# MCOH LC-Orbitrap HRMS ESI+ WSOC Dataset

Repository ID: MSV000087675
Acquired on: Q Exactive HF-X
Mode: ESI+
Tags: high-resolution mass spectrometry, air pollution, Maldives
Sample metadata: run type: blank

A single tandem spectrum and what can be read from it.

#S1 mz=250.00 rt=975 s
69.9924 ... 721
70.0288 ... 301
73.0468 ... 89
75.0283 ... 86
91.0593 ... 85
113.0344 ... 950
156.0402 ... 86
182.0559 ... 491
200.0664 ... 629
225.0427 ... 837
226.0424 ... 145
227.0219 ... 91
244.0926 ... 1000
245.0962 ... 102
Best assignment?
Reads as siloxane background ion. This scan alone may not settle the call.
